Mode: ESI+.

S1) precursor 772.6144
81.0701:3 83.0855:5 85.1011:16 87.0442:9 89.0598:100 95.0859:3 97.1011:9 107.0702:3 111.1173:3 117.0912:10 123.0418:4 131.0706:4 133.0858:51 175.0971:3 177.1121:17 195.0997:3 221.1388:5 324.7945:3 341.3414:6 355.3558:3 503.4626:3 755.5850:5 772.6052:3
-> Likely CCCCCCCCCCCCCCCCCCOCCOCCOCCOCCOCCOCCOCCOCCOCCOCCOCCO or a close isomer (C40H82O12, [M+NH4]+). Estimated probability 0.70. tR 750 s.
Fragment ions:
- 83.0855 = C6H11+
- 85.1011 = C6H13+
- 87.0442 = C4H7O2+
- 89.0598 = C4H9O2+
- 97.1011 = C7H13+
- 117.0912 = C6H13O2+
- 133.0858 = C6H13O3+
- 177.1121 = C8H17O4+
- 221.1388 = C10H21O5+
- 341.3414 = C22H45O2+
Chance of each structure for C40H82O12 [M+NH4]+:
- CCCCCCCCCCCCCCCCCCOCCOCCOCCOCCOCCOCCOCCOCCOCCOCCOCCO: 70%
- none of these: 30%

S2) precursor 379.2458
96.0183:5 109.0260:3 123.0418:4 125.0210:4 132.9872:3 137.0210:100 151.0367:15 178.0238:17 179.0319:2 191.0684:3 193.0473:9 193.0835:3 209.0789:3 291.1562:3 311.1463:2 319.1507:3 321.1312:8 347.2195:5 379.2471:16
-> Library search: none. Ranked ion formulas (unconfirmed): C20H36NaO5+ 0.10. tR 685 s.

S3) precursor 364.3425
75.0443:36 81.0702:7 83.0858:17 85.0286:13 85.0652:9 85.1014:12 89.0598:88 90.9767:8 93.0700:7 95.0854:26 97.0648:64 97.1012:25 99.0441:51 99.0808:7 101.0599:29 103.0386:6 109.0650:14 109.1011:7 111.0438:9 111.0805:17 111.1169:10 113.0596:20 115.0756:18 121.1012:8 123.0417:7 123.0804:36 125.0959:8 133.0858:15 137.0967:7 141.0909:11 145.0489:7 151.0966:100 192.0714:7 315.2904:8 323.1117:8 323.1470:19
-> Tentatively 2-[2-(2-tetradecoxyethoxy)ethoxy]ethanol, CCCCCCCCCCCCCCOCCOCCOCCO or a related isomer (C20H42O4, [M+NH4]+). Estimated probability 0.51. tR 678 s.
Fragment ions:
- 75.0443 = C3H7O2+
- 81.0702 = C6H9+
- 83.0858 = C6H11+
- 85.0286 = C4H5O2+
- 85.0652 = C5H9O+
- 85.1014 = C6H13+
- 93.0700 = C7H9+
- 95.0854 = C7H11+
- 97.0648 = C6H9O+
- 97.1012 = C7H13+
- 99.0441 = C5H7O2+
- 99.0808 = C6H11O+
- 101.0599 = C5H9O2+
- 103.0386 = C4H7O3+
- 109.0650 = C7H9O+
- 109.1011 = C8H13+
- 111.0805 = C7H11O+
- 111.1169 = C8H15+
- 113.0596 = C6H9O2+
- 115.0756 = C6H11O2+
- 121.1012 = C9H13+
- 123.0804 = C8H11O+
- 125.0959 = C8H13O+
- 137.0967 = C9H13O+
- 141.0909 = C8H13O2+
- 151.0966 = C6H15O4+
- 315.2904 = C19H39O3+ (loss of CH7NO)
Chance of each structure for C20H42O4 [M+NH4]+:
- 2-[2-(2-tetradecoxyethoxy)ethoxy]ethanol, CCCCCCCCCCCCCCOCCOCCOCCO: 33%
- none of these: 67%

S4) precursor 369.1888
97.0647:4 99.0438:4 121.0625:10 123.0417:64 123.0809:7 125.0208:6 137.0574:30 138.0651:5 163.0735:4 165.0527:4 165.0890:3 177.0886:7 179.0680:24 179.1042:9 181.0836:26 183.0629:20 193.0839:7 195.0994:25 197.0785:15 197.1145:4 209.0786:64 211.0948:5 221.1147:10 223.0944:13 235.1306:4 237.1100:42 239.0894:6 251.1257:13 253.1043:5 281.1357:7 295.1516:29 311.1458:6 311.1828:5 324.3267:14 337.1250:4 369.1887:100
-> Likely formula C17H30O7 ([M+Na]+, ion C17H30NaO7+). Estimated probability 0.85. tR 678 s.
Fragment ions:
- 97.0647 = C6H9O+
- 99.0438 = C5H7O2+
- 121.0625 = C6H10NaO+
- 123.0417 = C5H8NaO2+
- 123.0809 = C8H11O+
- 125.0208 = C4H6NaO3+
- 137.0574 = C6H10NaO2+
- 163.0735 = C8H12NaO2+
- 165.0527 = C7H10NaO3+
- 165.0890 = C8H14NaO2+
- 177.0886 = C9H14NaO2+
- 179.0680 = C8H12NaO3+
- 179.1042 = C9H16NaO2+
- 181.0836 = C8H14NaO3+
- 183.0629 = C7H12NaO4+
- 193.0839 = C9H14NaO3+
- 195.0994 = C9H16NaO3+
- 197.0785 = C8H14NaO4+
- 197.1145 = C9H18NaO3+
- 209.0786 = C9H14NaO4+
- 211.0948 = C9H16NaO4+
- 221.1147 = C11H18NaO3+
- 223.0944 = C10H16NaO4+
- 235.1306 = C12H20NaO3+
- 237.1100 = C11H18NaO4+
- 239.0894 = C10H16NaO5+
- 251.1257 = C12H20NaO4+
- 253.1043 = C11H18NaO5+
- 281.1357 = C13H22NaO5+ (loss of C4H8O2)
- 295.1516 = C14H24NaO5+ (loss of C3H6O2)
- 311.1458 = C14H24NaO6+ (loss of C3H6O)
- 311.1828 = C15H28NaO5+ (loss of C2H2O2)
- 369.1887 = C17H30NaO7+ precursor

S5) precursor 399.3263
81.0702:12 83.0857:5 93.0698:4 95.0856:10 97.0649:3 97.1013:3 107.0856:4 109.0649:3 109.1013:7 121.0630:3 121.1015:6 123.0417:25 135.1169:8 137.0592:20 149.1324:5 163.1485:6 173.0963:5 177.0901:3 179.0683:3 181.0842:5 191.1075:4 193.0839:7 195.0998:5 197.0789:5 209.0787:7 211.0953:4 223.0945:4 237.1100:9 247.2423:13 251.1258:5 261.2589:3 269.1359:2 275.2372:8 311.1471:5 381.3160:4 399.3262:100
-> Likely formula C27H42O2 ([M+H]+, ion C27H43O2+). Estimated probability 0.77. tR 727 s.
Fragment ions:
- 81.0702 = C6H9+
- 83.0857 = C6H11+
- 93.0698 = C7H9+
- 95.0856 = C7H11+
- 97.0649 = C6H9O+
- 97.1013 = C7H13+
- 107.0856 = C8H11+
- 109.0649 = C7H9O+
- 109.1013 = C8H13+
- 121.1015 = C9H13+
- 135.1169 = C10H15+
- 137.0592 = C8H9O2+
- 149.1324 = C11H17+
- 163.1485 = C12H19+
- 173.0963 = C12H13O+
- 191.1075 = C12H15O2+
- 247.2423 = C18H31+
- 275.2372 = C19H31O+
- 381.3160 = C27H41O+ (loss of H2O)
- 399.3262 = C27H43O2+ precursor
Chance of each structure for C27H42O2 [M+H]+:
- CC(C)CCCC(C)C1CCC2C3CCC45OC4C(=O)C=CC5(C)C3CCC12C: 20%
- CC(C)CCCC(C)C1CCC2C3CCC4=CC(=O)C(O)=CC4(C)C3CCC12C: 6%
- CC(C)C(=O)CCC(C)C1CCC2C3CCC4CC(=O)C=CC4(C)C3CCC12C: 6%
- CC(C)CCCC(C)C1CCC2C3CCC4=CC(=O)C(=O)CC4(C)C3CCC12C: 6%
- CC(C)CCCC(C)C1CCC2C3CC=C4C(=O)C(=O)CCC4(C)C3CCC12C: 5%
- none of these: 57%

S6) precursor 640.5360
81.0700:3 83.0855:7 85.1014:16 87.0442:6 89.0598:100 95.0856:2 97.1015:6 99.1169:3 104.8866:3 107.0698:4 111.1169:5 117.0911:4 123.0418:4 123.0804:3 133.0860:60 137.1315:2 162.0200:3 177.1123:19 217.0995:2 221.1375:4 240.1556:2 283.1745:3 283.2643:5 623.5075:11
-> Tentatively CCCCCCCCCCCCCCCCCCOCCOCCOCCOCCOCCOCCOCCOCCO or a related isomer (C34H70O9, [M+NH4]+). Class: Organooxygen compounds. Estimated probability 0.62. tR 754 s.
Fragment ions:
- 83.0855 = C6H11+
- 85.1014 = C6H13+
- 87.0442 = C4H7O2+
- 97.1015 = C7H13+
- 111.1169 = C8H15+
- 117.0911 = C6H13O2+
Chance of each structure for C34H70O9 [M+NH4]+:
- CCCCCCCCCCCCCCCCCCOCCOCCOCCOCCOCCOCCOCCOCCO: 62%
- none of these: 38%

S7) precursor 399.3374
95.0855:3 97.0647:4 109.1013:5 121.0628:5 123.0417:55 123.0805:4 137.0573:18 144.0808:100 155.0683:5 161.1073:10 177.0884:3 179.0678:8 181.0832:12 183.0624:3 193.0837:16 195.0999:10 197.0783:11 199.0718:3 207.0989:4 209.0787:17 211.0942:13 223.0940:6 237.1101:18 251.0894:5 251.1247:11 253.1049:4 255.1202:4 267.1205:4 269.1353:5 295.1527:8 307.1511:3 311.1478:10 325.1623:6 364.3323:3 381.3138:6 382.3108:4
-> Tentatively N-Palmitoyltryptamine, CCCCCCCCCCCCCCCC(=O)NCCc1c[nH]c2ccccc12 or a related isomer (C26H42N2O, [M+H]+). Some main peaks are unassigned, so the spectrum may be mixed. tR 691 s.

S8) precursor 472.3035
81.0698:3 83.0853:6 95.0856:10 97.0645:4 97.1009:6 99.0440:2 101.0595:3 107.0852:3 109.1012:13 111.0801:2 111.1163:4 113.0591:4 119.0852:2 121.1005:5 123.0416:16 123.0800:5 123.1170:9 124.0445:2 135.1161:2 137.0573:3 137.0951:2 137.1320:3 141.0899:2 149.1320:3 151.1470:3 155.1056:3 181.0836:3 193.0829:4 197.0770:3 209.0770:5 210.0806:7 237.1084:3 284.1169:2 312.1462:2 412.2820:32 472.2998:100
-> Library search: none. No confident formula. Mass differences fit C2H4O2 to 412.2820. Small ions: 123.1170 C9H15+, 119.0852 C9H11+, 111.0801 C7H11O+, 109.1012 C8H13+, 107.0852 C8H11+, 101.0595 C5H9O2+, 99.0440 C5H7O2+, 97.1009 C7H13+, 97.0645 C6H9O+, 95.0856 C7H11+, 83.0853 C6H11+, 81.0698 C6H9+. tR 670 s.

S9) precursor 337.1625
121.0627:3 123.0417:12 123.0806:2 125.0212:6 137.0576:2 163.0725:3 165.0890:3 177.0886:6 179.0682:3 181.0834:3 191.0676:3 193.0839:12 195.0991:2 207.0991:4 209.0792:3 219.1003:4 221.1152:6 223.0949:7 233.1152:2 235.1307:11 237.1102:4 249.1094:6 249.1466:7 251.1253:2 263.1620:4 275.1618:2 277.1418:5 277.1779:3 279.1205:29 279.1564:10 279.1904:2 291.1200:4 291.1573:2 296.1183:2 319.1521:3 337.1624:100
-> Likely formula C16H26O6 ([M+Na]+, ion C16H26NaO6+). Estimated probability 0.85. tR 732 s.
Fragment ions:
- 121.0627 = C6H10NaO+
- 123.0417 = C5H8NaO2+
- 123.0806 = C8H11O+
- 125.0212 = C4H6NaO3+
- 137.0576 = C6H10NaO2+
- 163.0725 = C8H12NaO2+
- 165.0890 = C8H14NaO2+
- 177.0886 = C9H14NaO2+
- 179.0682 = C8H12NaO3+
- 181.0834 = C8H14NaO3+
- 191.0676 = C9H12NaO3+
- 193.0839 = C9H14NaO3+
- 195.0991 = C9H16NaO3+
- 207.0991 = C10H16NaO3+
- 209.0792 = C9H14NaO4+
- 221.1152 = C11H18NaO3+
- 223.0949 = C10H16NaO4+
- 233.1152 = C12H18NaO3+
- 235.1307 = C12H20NaO3+
- 237.1102 = C11H18NaO4+
- 249.1094 = C12H18NaO4+ (loss of C4H8O2)
- 249.1466 = C13H22NaO3+ (loss of C3H4O3)
- 251.1253 = C12H20NaO4+ (loss of C4H6O2)
- 263.1620 = C14H24NaO3+ (loss of C2H2O3)
- 275.1618 = C15H24NaO3+ (loss of CH2O3)
- 277.1418 = C14H22NaO4+ (loss of C2H4O2)
- 279.1205 = C13H20NaO5+ (loss of C3H6O)
- 279.1564 = C14H24NaO4+ (loss of C2H2O2)
- 291.1200 = C14H20NaO5+ (loss of C2H6O)
- 291.1573 = C15H24NaO4+ (loss of CH2O2)
- 319.1521 = C16H24NaO5+ (loss of H2O)
- 337.1624 = C16H26NaO6+ precursor

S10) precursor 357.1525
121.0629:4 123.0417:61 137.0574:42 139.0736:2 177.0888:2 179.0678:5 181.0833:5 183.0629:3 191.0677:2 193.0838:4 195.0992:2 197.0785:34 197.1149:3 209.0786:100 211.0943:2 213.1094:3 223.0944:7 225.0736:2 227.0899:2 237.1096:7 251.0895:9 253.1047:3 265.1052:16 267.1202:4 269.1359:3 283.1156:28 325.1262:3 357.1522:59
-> Likely formula C15H26O8 ([M+Na]+, ion C15H26NaO8+). Estimated probability 0.85. tR 687 s.
Fragment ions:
- 121.0629 = C6H10NaO+
- 123.0417 = C5H8NaO2+
- 137.0574 = C6H10NaO2+
- 179.0678 = C8H12NaO3+
- 181.0833 = C8H14NaO3+
- 193.0838 = C9H14NaO3+
- 197.0785 = C8H14NaO4+
- 209.0786 = C9H14NaO4+
- 223.0944 = C10H16NaO4+
- 237.1096 = C11H18NaO4+
- 251.0895 = C11H16NaO5+
- 265.1052 = C12H18NaO5+ (loss of C3H8O3)
- 283.1156 = C12H20NaO6+ (loss of C3H6O2)
- 357.1522 = C15H26NaO8+ precursor

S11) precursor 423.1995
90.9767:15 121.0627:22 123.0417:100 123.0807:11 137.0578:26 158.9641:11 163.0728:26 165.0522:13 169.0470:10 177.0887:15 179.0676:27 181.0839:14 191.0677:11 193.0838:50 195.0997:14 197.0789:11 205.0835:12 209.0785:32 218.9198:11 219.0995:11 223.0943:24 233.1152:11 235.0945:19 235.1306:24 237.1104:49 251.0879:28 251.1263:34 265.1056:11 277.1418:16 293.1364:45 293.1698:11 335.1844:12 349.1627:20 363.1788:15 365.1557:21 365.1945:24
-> Likely formula C20H32O8 ([M+Na]+, ion C20H32NaO8+). Estimated probability 0.84. tR 733 s.
Fragment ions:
- 121.0627 = C6H10NaO+
- 123.0417 = C5H8NaO2+
- 123.0807 = C8H11O+
- 137.0578 = C6H10NaO2+
- 163.0728 = C8H12NaO2+
- 165.0522 = C7H10NaO3+
- 169.0470 = C6H10NaO4+
- 177.0887 = C9H14NaO2+
- 179.0676 = C8H12NaO3+
- 181.0839 = C8H14NaO3+
- 191.0677 = C9H12NaO3+
- 193.0838 = C9H14NaO3+
- 195.0997 = C9H16NaO3+
- 197.0789 = C8H14NaO4+
- 205.0835 = C10H14NaO3+
- 209.0785 = C9H14NaO4+
- 219.0995 = C11H16NaO3+
- 223.0943 = C10H16NaO4+
- 233.1152 = C12H18NaO3+
- 235.0945 = C11H16NaO4+
- 235.1306 = C12H20NaO3+
- 237.1104 = C11H18NaO4+
- 251.1263 = C12H20NaO4+
- 265.1056 = C12H18NaO5+
- 277.1418 = C14H22NaO4+
- 293.1364 = C14H22NaO5+
- 335.1844 = C19H27O5+ (loss of CH5NaO3)
- 349.1627 = C17H26NaO6+ (loss of C3H6O2)
- 363.1788 = C18H28NaO6+ (loss of C2H4O2)
- 365.1945 = C18H30NaO6+ (loss of C2H2O2)

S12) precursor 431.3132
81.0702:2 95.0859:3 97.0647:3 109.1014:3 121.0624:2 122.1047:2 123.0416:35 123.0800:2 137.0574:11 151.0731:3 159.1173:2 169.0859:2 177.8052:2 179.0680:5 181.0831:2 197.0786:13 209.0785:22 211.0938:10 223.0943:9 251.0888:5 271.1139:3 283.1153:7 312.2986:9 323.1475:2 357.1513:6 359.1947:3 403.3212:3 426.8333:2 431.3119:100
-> Ion formula probably C25H44NaO4+. Estimated probability 0.63. tR 666 s.
Fragment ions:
- 81.0702 = C6H9+
- 95.0859 = C7H11+
- 97.0647 = C6H9O+
- 109.1014 = C8H13+
- 121.0624 = C6H10NaO+
- 123.0416 = C5H8NaO2+
- 123.0800 = C8H11O+
- 137.0574 = C6H10NaO2+
- 151.0731 = C7H12NaO2+
- 159.1173 = C12H15+
- 169.0859 = C9H13O3+
- 179.0680 = C8H12NaO3+
- 181.0831 = C8H14NaO3+
- 197.0786 = C8H14NaO4+
- 209.0785 = C9H14NaO4+
- 211.0938 = C9H16NaO4+
- 223.0943 = C10H16NaO4+
- 431.3119 = C25H44NaO4+ precursor

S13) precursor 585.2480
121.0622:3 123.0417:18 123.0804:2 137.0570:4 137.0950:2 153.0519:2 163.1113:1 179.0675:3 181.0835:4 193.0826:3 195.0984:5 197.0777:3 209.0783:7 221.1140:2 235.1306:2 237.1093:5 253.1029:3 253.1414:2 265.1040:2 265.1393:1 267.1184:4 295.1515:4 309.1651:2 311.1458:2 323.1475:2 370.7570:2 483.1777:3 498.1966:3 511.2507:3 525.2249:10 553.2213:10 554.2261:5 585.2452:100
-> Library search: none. No confident formula. Mass differences fit CH4O to 553.2213. Small ions: 163.1113 C11H15O+, 123.0804 C8H11O+. tR 705 s.

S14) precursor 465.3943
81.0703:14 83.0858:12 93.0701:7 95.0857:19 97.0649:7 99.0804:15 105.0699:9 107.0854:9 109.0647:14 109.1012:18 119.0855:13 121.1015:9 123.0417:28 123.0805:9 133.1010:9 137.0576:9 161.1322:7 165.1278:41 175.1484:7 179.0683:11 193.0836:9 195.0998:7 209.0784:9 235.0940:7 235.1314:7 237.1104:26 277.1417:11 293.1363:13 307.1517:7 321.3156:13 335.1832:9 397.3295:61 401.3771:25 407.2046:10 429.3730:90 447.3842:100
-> Likely formula C29H52O4 ([M+H]+, ion C29H53O4+). Estimated probability 0.72. tR 709 s.
Fragment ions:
- 81.0703 = C6H9+
- 83.0858 = C6H11+
- 93.0701 = C7H9+
- 95.0857 = C7H11+
- 97.0649 = C6H9O+
- 99.0804 = C6H11O+
- 105.0699 = C8H9+
- 107.0854 = C8H11+
- 109.0647 = C7H9O+
- 109.1012 = C8H13+
- 119.0855 = C9H11+
- 121.1015 = C9H13+
- 123.0805 = C8H11O+
- 133.1010 = C10H13+
- 161.1322 = C12H17+
- 165.1278 = C11H17O+
- 175.1484 = C13H19+
- 321.3156 = C22H41O+
- 401.3771 = C28H49O+ (loss of CH2O2 + H2O)
- 429.3730 = C29H49O2+ (loss of 2 H2O)
- 447.3842 = C29H51O3+ (loss of H2O)

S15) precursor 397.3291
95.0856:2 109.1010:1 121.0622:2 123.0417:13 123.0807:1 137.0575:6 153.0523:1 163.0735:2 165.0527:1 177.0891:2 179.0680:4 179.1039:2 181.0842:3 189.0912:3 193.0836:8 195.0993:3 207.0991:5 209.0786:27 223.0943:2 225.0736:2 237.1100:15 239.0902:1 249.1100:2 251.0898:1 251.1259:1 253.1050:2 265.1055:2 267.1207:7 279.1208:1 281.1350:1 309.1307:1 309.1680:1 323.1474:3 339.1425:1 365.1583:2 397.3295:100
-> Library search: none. No confident formula. Small ions: 109.1010 C8H13+, 95.0856 C7H11+. tR 715 s.

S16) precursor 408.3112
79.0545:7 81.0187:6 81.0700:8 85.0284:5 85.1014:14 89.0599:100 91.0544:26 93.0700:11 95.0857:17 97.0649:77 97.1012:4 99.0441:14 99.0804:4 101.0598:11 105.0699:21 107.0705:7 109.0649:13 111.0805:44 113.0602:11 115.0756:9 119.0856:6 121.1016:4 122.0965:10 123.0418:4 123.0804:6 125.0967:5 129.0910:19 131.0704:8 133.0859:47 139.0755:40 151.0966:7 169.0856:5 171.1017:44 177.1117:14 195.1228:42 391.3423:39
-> Ion formula probably C24H42NO4+. Estimated probability 0.68. tR 682 s.
Fragment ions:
- 79.0545 = C6H7+
- 81.0187 = CH5O4+
- 81.0700 = C6H9+
- 85.0284 = C4H5O2+
- 85.1014 = C6H13+
- 91.0544 = C7H7+
- 93.0700 = C7H9+
- 95.0857 = C7H11+
- 97.0649 = C6H9O+
- 97.1012 = C7H13+
- 99.0441 = C5H7O2+
- 101.0598 = C5H9O2+
- 105.0699 = C8H9+
- 107.0705 = C4H11O3+
- 109.0649 = C7H9O+
- 111.0805 = C7H11O+
- 113.0602 = C6H9O2+
- 115.0756 = C6H11O2+
- 119.0856 = C9H11+
- 121.1016 = C9H13+
- 123.0804 = C8H11O+
- 125.0967 = C8H13O+
- 129.0910 = C7H13O2+
- 131.0704 = C6H11O3+
- 139.0755 = C8H11O2+
- 151.0966 = C6H15O4+
- 169.0856 = C9H13O3+
- 171.1017 = C9H15O3+

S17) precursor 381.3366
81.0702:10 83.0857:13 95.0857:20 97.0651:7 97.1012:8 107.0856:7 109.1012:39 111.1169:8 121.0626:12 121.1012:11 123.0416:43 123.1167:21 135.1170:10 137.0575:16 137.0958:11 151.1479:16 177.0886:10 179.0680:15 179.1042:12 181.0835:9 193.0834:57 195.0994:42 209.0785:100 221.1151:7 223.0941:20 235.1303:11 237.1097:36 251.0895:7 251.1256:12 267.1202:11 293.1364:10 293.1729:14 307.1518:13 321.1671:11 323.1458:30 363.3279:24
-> The ion is C24H45O3+. This scan alone may not settle the call. tR 669 s.

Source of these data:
Species named by the depositors: Coral
Acquired on: Q Exactive
Study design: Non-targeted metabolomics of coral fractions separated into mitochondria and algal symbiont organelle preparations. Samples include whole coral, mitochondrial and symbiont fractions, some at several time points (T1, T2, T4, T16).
Dataset: Coral Organelles
